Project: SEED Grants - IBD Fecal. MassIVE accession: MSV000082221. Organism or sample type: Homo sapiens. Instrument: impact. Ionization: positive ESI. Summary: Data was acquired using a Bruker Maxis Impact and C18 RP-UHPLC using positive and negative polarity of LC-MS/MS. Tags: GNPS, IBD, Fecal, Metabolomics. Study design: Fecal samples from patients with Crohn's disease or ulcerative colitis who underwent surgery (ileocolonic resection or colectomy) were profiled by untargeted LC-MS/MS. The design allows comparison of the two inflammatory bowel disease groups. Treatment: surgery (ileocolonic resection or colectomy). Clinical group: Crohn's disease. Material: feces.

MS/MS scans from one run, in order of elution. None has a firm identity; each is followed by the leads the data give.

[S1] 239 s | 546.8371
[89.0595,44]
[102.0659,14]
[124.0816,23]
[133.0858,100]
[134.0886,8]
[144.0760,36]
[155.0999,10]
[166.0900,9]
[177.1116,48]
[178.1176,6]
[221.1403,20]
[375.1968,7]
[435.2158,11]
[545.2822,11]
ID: Small ions: 89.0595 C4H9O2+. Possible markers: 89.0595 (polyethylene glycol unit). No confident formula. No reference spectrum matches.

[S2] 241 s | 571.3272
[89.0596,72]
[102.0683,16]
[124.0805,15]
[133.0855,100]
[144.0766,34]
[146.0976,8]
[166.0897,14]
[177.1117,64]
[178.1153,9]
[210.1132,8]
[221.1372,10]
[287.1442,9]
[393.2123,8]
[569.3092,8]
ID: Small ions: 89.0596 C4H9O2+. Possible markers: 89.0596 (polyethylene glycol unit). No confident formula. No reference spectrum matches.

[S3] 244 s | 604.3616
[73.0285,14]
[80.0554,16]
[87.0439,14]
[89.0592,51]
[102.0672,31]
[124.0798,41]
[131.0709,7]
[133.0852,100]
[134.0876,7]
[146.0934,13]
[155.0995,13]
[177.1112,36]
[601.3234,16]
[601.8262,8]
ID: Small ions: 89.0592 C4H9O2+, 87.0439 C4H7O2+, 73.0285 C3H5O2+. Possible markers: 89.0592 (polyethylene glycol unit). No confident formula. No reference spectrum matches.

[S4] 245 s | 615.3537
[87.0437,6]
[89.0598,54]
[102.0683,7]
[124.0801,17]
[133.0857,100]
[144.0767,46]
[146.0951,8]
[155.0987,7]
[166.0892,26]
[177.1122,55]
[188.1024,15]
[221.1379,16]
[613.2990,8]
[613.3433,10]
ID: Small ions: 89.0598 C4H9O2+, 87.0437 C4H7O2+. Possible markers: 89.0598 (polyethylene glycol unit). No confident formula. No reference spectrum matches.

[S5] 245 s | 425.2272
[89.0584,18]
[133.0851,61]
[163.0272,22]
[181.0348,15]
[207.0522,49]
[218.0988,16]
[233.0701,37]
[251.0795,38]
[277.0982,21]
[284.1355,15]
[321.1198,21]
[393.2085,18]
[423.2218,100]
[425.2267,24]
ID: Small ions: 89.0584 C4H9O2+. Possible markers: 89.0584 (polyethylene glycol unit). No confident formula. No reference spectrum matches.

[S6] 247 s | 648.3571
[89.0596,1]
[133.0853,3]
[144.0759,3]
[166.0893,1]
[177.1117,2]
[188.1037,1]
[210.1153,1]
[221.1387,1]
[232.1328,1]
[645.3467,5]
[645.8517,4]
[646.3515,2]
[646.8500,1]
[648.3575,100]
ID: Small ions: 89.0596 C4H9O2+. Possible markers: 89.0596 (polyethylene glycol unit). No confident formula. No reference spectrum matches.

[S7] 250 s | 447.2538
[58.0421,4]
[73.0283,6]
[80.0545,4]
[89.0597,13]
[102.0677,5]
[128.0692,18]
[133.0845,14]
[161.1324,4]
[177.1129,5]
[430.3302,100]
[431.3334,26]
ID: Small ions: 89.0597 C4H9O2+, 73.0283 C3H5O2+. No confident formula. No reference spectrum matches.

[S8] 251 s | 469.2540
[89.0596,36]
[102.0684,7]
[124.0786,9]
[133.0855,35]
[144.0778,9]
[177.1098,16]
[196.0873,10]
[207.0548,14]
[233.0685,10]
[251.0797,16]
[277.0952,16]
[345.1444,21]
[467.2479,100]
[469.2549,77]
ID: Best ion formula, uncertain: C24H33N6O4+. This ion alone may not settle the call.
Peaks:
  196.0873 C12H10N3+
  207.0548 C13H7N2O+

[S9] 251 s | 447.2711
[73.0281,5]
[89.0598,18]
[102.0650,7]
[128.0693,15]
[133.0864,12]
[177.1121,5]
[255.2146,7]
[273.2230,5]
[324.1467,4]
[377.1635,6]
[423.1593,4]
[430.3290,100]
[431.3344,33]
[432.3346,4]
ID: Small ions: 102.0650 C3H8N3O+, 89.0598 C4H9O2+, 73.0281 C3H5O2+. Possible markers: 89.0598 (polyethylene glycol unit). No confident formula. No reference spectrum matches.

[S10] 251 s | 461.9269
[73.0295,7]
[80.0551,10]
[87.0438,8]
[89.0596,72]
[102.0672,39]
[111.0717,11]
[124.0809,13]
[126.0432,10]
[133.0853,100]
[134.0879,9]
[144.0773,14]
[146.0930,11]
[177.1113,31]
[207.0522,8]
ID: Small ions: 89.0596 C4H9O2+, 87.0438 C4H7O2+, 73.0295 C3H5O2+. Possible markers: 89.0596 (polyethylene glycol unit). No confident formula. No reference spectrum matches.

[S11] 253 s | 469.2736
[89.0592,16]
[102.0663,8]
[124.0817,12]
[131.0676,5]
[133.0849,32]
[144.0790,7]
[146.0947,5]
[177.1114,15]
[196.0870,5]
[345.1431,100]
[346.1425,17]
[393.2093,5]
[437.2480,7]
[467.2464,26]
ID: Best ion formula, uncertain: C27H42KO4+. This ion alone may not settle the call.

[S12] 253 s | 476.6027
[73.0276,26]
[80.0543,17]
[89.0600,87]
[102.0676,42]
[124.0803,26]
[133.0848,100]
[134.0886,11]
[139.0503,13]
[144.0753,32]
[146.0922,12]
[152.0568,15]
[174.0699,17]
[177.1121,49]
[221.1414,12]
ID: Small ions: 89.0600 C4H9O2+, 73.0276 C3H5O2+. Possible markers: 89.0600 (polyethylene glycol unit). No confident formula. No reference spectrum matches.

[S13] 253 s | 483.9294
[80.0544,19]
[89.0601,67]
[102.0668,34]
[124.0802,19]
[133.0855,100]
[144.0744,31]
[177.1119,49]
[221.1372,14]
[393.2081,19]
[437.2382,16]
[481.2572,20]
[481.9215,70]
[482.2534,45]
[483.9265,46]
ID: Small ions: 89.0601 C4H9O2+. Possible markers: 89.0601 (polyethylene glycol unit). No confident formula. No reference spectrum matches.

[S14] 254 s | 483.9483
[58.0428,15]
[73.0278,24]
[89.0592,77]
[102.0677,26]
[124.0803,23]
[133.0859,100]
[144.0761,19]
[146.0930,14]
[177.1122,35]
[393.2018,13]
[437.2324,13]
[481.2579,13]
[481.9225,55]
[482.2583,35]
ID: Small ions: 89.0592 C4H9O2+, 73.0278 C3H5O2+. Possible markers: 89.0592 (polyethylene glycol unit). No confident formula. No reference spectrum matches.

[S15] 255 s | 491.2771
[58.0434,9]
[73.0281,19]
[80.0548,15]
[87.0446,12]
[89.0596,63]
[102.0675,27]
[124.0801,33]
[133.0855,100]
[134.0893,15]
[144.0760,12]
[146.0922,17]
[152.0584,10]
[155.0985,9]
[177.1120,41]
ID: Best ion formula, uncertain: C29H40NaO5+. This ion alone may not settle the call.
Peaks:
  73.0281 C3H5O2+
  87.0446 C4H7O2+

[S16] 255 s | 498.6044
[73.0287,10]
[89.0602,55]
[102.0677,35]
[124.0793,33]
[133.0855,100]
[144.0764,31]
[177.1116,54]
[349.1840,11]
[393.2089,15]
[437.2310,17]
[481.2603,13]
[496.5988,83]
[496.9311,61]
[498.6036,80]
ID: Small ions: 89.0602 C4H9O2+, 73.0287 C3H5O2+. Possible markers: 89.0602 (polyethylene glycol unit). No confident formula. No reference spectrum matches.

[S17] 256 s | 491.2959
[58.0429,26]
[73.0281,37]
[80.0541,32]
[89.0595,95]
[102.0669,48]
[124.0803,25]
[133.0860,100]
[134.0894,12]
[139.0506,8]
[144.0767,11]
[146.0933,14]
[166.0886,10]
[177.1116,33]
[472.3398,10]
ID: Small ions: 89.0595 C4H9O2+, 73.0281 C3H5O2+. Possible markers: 89.0595 (polyethylene glycol unit). No confident formula. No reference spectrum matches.

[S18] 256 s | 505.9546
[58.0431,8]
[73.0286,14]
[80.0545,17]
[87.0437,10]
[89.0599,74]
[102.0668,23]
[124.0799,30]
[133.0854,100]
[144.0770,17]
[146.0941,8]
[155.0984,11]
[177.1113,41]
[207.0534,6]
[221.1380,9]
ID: Small ions: 89.0599 C4H9O2+, 87.0437 C4H7O2+, 73.0286 C3H5O2+. Possible markers: 89.0599 (polyethylene glycol unit). No confident formula. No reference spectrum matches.

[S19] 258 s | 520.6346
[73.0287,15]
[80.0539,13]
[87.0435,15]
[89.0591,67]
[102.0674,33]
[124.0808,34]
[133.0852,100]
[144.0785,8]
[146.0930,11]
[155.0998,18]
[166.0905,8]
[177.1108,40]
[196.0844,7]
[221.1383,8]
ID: Small ions: 89.0591 C4H9O2+, 87.0435 C4H7O2+, 73.0287 C3H5O2+. Possible markers: 89.0591 (polyethylene glycol unit). No confident formula. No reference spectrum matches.

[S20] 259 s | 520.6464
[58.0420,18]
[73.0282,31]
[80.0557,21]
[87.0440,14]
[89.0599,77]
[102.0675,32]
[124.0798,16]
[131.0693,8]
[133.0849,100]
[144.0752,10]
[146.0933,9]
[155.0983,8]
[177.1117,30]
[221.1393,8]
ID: Small ions: 89.0599 C4H9O2+, 87.0440 C4H7O2+, 73.0282 C3H5O2+. Possible markers: 89.0599 (polyethylene glycol unit). No confident formula. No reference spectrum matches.

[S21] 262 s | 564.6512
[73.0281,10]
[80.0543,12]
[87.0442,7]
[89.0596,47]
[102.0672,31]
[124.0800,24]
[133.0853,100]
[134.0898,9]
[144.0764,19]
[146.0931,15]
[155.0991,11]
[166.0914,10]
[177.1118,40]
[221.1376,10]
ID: Small ions: 89.0596 C4H9O2+, 87.0442 C4H7O2+, 73.0281 C3H5O2+. Possible markers: 89.0596 (polyethylene glycol unit). No confident formula. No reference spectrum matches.

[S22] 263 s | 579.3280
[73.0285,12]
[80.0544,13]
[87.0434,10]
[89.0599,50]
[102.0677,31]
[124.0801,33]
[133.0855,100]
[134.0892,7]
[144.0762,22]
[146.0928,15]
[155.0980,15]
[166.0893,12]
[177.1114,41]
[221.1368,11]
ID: Small ions: 89.0599 C4H9O2+, 87.0434 C4H7O2+, 73.0285 C3H5O2+. Possible markers: 89.0599 (polyethylene glycol unit). No confident formula. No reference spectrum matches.

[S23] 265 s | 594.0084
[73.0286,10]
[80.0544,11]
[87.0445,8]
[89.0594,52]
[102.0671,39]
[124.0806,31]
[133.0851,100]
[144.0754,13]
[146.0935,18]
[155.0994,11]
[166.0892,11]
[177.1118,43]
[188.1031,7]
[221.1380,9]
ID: Small ions: 89.0594 C4H9O2+, 87.0445 C4H7O2+, 73.0286 C3H5O2+. Possible markers: 89.0594 (polyethylene glycol unit). No confident formula. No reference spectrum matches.

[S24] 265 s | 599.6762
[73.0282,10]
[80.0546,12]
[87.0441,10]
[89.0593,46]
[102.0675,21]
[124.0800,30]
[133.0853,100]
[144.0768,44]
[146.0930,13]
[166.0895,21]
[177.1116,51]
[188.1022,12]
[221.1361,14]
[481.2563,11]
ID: Small ions: 89.0593 C4H9O2+, 87.0441 C4H7O2+, 73.0282 C3H5O2+. Possible markers: 89.0593 (polyethylene glycol unit). No confident formula. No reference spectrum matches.

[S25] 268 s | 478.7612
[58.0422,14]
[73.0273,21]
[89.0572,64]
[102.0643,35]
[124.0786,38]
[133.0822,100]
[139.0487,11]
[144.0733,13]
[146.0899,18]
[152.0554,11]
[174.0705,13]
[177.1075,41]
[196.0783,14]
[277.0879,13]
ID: Small ions: 73.0273 C3H5O2+. No confident formula. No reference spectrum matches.

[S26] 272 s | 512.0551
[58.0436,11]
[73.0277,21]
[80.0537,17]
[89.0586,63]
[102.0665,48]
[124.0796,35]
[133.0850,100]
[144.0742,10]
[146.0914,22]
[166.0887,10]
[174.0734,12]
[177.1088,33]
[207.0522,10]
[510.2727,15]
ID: Small ions: 89.0586 C4H9O2+, 73.0277 C3H5O2+. Possible markers: 89.0586 (polyethylene glycol unit). No confident formula. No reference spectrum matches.

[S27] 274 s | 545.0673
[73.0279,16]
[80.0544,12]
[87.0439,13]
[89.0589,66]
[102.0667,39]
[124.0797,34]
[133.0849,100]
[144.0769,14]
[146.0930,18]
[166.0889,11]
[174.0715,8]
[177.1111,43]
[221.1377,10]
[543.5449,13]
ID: Small ions: 89.0589 C4H9O2+, 87.0439 C4H7O2+, 73.0279 C3H5O2+. Possible markers: 89.0589 (polyethylene glycol unit). No confident formula. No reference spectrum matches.

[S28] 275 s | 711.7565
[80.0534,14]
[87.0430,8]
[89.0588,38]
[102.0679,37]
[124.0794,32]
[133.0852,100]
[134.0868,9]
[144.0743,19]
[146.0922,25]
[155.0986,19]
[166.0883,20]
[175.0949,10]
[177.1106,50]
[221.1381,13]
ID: Small ions: 89.0588 C4H9O2+, 87.0430 C4H7O2+. Possible markers: 89.0588 (polyethylene glycol unit). No confident formula. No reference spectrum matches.

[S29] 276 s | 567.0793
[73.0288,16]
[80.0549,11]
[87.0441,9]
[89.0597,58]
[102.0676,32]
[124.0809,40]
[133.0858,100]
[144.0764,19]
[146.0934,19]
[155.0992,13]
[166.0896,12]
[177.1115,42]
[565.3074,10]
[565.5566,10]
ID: Small ions: 89.0597 C4H9O2+, 87.0441 C4H7O2+, 73.0288 C3H5O2+. Possible markers: 89.0597 (polyethylene glycol unit). No confident formula. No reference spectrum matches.
